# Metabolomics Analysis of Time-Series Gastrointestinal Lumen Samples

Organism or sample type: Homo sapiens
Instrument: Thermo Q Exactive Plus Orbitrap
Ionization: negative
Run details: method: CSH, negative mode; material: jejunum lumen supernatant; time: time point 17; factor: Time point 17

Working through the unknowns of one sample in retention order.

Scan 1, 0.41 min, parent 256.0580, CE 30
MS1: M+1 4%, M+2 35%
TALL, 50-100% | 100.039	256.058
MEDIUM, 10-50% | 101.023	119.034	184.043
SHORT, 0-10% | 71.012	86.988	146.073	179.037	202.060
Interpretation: Tentative composition C8H15ClNO6-.

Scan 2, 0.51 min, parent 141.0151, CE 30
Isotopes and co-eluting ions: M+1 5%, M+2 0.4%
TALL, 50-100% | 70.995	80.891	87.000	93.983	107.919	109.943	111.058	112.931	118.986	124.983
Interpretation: Likely inorganic or metal-containing ion. (p = 0.65)

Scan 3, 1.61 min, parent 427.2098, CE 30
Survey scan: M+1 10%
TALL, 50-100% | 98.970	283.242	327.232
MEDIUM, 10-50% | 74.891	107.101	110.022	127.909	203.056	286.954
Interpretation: Candidate ion formulas, none certain: C26H32FO2S- (score 0.23, explains 55%).

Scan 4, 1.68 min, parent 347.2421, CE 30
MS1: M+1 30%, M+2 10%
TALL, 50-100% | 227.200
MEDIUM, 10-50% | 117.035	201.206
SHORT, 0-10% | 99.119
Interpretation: Tentative composition C18H35O6-. (p = 0.51).
Peak assignments: 117.035 = C8H5O-; 227.200 = C14H27O2-

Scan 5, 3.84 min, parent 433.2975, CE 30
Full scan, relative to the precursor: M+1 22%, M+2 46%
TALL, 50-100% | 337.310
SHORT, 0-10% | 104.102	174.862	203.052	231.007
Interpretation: Candidate ion formulas, none certain: C23H45O5S- (score 0.69, explains 74%). If right, neutral C23H46O5S, [M-H]-.

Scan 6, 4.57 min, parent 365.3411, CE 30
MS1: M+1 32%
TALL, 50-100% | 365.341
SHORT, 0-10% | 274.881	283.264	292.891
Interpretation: Tentative composition C24H45O2-. (p = 0.68).
Peak assignments: 283.264 = C18H35O2- (loss of C6H10); 365.341 = C24H45O2- (precursor)

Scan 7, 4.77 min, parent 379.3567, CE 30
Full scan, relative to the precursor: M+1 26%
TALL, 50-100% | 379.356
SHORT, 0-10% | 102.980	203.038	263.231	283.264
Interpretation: Tentative composition C25H47O2-.
